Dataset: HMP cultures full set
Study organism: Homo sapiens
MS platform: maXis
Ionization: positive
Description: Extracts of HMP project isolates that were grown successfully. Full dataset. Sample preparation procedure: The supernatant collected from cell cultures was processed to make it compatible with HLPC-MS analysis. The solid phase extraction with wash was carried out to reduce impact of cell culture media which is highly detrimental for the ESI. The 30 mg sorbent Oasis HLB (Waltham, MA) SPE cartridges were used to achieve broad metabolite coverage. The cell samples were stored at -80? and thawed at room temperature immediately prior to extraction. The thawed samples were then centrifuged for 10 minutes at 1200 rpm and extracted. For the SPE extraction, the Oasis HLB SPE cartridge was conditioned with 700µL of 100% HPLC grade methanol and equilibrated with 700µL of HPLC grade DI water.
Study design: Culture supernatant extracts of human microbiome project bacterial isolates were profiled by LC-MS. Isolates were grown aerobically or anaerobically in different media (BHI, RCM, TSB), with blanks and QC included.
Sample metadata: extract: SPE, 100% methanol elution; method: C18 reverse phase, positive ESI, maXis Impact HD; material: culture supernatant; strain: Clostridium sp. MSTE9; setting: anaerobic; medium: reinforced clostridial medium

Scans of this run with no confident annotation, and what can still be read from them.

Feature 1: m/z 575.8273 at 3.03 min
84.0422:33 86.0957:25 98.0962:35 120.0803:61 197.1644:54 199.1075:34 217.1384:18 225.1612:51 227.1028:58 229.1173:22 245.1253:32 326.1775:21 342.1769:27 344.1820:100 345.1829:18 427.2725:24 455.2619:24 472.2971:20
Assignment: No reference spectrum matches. No confident formula. Fragments with one fitting formula: 98.0962 C6H12N+, 86.0957 C5H12N+.

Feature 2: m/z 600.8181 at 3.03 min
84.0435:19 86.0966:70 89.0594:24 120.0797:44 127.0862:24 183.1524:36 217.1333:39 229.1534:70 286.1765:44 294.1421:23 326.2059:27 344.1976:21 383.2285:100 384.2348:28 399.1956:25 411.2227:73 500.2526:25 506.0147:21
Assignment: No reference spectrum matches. No confident formula. Fragments with one fitting formula: 89.0594 C4H9O2+, 86.0966 C5H12N+.

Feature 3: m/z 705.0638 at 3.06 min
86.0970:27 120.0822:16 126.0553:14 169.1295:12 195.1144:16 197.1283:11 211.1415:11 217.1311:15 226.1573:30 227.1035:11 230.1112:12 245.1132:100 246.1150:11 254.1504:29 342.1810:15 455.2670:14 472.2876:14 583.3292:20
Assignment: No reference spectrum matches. No confident formula. Fragments with one fitting formula: 126.0553 C6H8NO2+, 86.0970 C5H12N+.

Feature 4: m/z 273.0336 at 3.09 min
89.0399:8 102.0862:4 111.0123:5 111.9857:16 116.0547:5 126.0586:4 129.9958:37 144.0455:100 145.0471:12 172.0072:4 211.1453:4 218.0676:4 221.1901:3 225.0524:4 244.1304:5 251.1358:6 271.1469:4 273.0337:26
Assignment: Ion formula C13H9N2O3S+; adduct and structure open. This scan alone may not settle the call.

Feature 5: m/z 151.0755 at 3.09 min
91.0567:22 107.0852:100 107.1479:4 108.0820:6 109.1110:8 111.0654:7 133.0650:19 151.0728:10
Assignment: Likely formula C9H10O2 ([M+H]+, ion C9H11O2+). Class: Benzene and substituted derivatives. This scan alone may not settle the call. Confidence 0.93.
Chance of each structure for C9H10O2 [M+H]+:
  3,4-Dimethylbenzoic acid, Cc1ccc(C(=O)O)cc1C 0.09
  3,5-dimethylbenzoic acid, Cc1cc(C)cc(C(=O)O)c1 0.06
  something else 0.85
Peak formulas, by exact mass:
  107.0852: C8H11+ (loss of CO2)
  133.0650: C9H9O+ (loss of H2O)

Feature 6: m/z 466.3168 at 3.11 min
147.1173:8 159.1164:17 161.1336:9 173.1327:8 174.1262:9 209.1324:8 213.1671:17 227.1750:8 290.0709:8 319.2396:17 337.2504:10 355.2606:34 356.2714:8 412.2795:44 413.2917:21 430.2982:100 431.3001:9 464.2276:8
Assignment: Ion formula C26H44NO6+; adduct and structure open. Class: Steroids and steroid derivatives. Confidence 0.99.
Peak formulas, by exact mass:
  147.1173: C11H15+
  159.1164: C12H15+
  173.1327: C13H17+
  174.1262: C12H16N+
  209.1324: C16H17+
  319.2396: C24H31+
  337.2504: C24H33O+
  355.2606: C24H35O2+
  412.2795: C23H40O6+•

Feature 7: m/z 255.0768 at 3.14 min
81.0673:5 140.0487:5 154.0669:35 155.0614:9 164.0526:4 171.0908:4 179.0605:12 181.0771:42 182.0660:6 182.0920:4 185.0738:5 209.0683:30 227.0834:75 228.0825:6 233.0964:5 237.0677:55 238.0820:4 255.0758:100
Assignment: Ion formula C14H11N2O3+; adduct and structure open. This scan alone may not settle the call.

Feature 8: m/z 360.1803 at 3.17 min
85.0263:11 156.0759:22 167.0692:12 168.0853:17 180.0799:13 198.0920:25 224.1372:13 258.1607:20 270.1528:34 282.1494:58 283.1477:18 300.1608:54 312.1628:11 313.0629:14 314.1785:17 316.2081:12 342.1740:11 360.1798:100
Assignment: Likely formula C20H25NO5 ([M+H]+, ion C20H26NO5+). Confidence 0.71.
Peak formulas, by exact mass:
  167.0692: C9H11O3+
  168.0853: C5H14NO5+
  180.0799: C13H10N+
  198.0920: C13H12NO+
  258.1607: C17H22O2+•
  282.1494: C18H20NO2+ (loss of C2H6O3)
  300.1608: C18H22NO3+ (loss of C2H4O2)
  360.1798: precursor

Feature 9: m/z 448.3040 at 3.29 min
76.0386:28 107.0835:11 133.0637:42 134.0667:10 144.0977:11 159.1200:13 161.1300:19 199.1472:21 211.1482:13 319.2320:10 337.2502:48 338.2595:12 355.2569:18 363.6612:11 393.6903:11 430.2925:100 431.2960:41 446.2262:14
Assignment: Ion formula probably C26H42NO5+. Class: Steroids and steroid derivatives. Confidence 0.84.
Chance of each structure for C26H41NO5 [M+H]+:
  7-oxo-glycolithocholate, CC(CCC(=O)NCC(=O)O)C1CCC2C3C(=O)CC4CC(O)CCC4(C)C3CCC12C 0.15
  something else 0.85
Peak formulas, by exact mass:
  76.0386: C2H6NO2+
  133.0637: C9H9O+
  199.1472: C15H19+
  211.1482: C16H19+
  337.2502: C24H33O+
  338.2595: C24H34O+•
  430.2925: C26H40NO4+ (loss of H2O)

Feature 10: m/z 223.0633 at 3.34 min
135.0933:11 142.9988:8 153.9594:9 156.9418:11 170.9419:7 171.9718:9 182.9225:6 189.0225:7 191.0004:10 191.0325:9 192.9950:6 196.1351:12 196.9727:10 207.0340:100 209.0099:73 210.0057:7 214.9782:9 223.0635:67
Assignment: Reads as siloxane background ion. Confidence 0.95.

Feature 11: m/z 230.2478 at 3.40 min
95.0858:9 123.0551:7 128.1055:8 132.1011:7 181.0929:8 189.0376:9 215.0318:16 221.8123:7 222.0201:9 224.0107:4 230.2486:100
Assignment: Ion formula probably C14H32NO+.

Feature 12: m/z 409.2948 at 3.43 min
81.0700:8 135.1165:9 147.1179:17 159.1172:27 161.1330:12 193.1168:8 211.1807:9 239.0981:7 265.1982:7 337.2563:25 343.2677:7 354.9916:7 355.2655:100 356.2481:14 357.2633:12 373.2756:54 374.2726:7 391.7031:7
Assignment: Ion formula C24H41O5+; adduct and structure open. This scan alone may not settle the call.

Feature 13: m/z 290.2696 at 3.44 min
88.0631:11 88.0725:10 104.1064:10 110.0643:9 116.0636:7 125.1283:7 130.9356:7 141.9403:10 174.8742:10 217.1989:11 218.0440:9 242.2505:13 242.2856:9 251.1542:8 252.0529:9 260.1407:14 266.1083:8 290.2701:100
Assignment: Ion formula probably C16H36NO3+. This scan alone may not settle the call.

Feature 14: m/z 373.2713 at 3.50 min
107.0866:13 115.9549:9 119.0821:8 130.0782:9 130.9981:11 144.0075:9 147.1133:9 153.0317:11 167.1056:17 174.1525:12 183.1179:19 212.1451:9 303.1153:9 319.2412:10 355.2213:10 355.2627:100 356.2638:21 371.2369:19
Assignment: Ion formula probably C24H37O3+. Confidence 0.69.
Peak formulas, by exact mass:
  167.1056: C10H15O2+
  319.2412: C24H31+ (loss of 3 H2O)
  355.2627: C24H35O2+ (loss of H2O)

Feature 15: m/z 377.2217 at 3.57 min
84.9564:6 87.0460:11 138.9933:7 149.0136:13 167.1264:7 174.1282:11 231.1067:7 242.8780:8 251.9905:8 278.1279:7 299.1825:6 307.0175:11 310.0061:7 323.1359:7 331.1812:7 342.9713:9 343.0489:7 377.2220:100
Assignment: Ion formula probably C22H30N2NaO2+. This ion alone may not settle the call.
